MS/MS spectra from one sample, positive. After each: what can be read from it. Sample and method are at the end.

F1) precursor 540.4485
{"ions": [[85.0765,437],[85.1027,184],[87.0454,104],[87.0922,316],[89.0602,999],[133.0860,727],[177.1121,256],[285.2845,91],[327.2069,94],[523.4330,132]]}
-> Likely formula C28H58O8 ([M+NH4]+, ion C28H62NO8+). A better scan would help confirm this. Retention time: 6.5 min.
Possible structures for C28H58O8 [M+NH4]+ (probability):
CCCCCCCCCCCCCCOCCOCCOCCOCCOCCOCCOCCO: 33%
not listed: 67%

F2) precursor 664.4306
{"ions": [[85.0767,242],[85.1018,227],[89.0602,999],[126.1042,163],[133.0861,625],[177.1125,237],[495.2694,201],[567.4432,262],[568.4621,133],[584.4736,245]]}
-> Best ion formula, uncertain: C30H66NO12S+. This spectrum alone may not be enough to confirm it. Retention time: 6.5 min.
Peak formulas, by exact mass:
m/z 85.1018 C6H13+
m/z 89.0602 C4H9O2+
m/z 133.0861 C6H13O3+
m/z 177.1125 C8H17O4+
Possible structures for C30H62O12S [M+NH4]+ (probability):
CCCCCCCCCCCCCCOCCOCCOCCOCCOCCOCCOCCOCCOS(=O)(=O)O: 36%
not listed: 64%

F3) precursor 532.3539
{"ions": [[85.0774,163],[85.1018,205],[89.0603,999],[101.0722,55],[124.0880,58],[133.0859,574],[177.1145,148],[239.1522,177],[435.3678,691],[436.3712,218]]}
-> Small ions: 133.0859 C6H13O3+, 89.0603 C4H9O2+, 85.1018 C6H13+. No confident formula. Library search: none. Retention time: 6.5 min.

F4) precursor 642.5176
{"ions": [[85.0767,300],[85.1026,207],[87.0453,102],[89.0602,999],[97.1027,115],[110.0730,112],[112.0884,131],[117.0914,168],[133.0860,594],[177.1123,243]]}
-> Likely formula C33H68O10 ([M+NH4]+, ion C33H72NO10+). Likely class: Organooxygen compounds. A better scan would help confirm this. Retention time: 6.5 min.
Peak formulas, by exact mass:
m/z 89.0602 C4H9O2+
m/z 117.0914 C6H13O2+
m/z 133.0860 C6H13O3+
m/z 177.1123 C8H17O4+
Possible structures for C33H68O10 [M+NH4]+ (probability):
CCCCCCCCCCCCCCCOCCOCCOCCOCCOCCOCCOCCOCCOCCO: 41%
not listed: 59%

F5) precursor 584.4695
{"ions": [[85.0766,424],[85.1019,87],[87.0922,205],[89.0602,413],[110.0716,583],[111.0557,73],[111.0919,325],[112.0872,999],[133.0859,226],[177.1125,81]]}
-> Small ions: 133.0859 C6H13O3+, 111.0919 C6H11N2+, 111.0557 C5H7N2O+, 89.0602 C4H9O2+, 87.0922 C4H11N2+, 85.1019 C6H13+, 85.0766 C4H9N2+. No confident formula. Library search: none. Retention time: 6.5 min.

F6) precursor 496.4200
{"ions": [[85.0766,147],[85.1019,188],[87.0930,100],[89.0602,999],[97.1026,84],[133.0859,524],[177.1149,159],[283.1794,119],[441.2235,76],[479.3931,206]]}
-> Neutral losses: NH3 to 479.3931. Small ions: 133.0859 C6H13O3+, 89.0602 C4H9O2+, 85.1019 C6H13+, 85.0766 C4H9N2+. No confident formula. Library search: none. Retention time: 6.5 min.

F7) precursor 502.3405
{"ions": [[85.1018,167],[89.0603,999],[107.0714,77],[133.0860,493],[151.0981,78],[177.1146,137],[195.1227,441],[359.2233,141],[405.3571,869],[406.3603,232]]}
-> Tentatively CCCCCCCCCCCCCCCOCCOCCOCCOCCOS(=O)(=O)O or a related isomer (C23H48O8S, [M+NH4]+). Likely class: Organic sulfuric acids and derivatives. Retention time: 6.5 min.
Peak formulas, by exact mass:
m/z 85.1018 C6H13+
m/z 89.0603 C4H9O2+
m/z 133.0860 C6H13O3+
m/z 177.1146 C11H15NO+•
m/z 195.1227 C8H19O5+
m/z 405.3571 C23H49O5+ (loss of H3NO3S)
Possible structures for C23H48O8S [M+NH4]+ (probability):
CCCCCCCCCCCCCCCOCCOCCOCCOCCOS(=O)(=O)O: 64%
not listed: 36%

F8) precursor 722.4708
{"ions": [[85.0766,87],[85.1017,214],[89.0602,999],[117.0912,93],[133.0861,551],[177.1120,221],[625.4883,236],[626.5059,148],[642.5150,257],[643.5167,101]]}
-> Neutral losses: SO3 to 642.5150. Small ions: 133.0861 C6H13O3+, 117.0912 C6H13O2+, 89.0602 C4H9O2+, 85.1017 C6H13+, 85.0766 C4H9N2+. No confident formula. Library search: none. Retention time: 6.5 min.

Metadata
Listed for the study as a whole: Homo sapiens, environmental samples
Acquired on: Orbitrap (Q-Exactive)
Preparation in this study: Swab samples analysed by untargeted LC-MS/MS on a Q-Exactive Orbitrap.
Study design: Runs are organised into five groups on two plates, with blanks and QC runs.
This injection: material: swab
Accession: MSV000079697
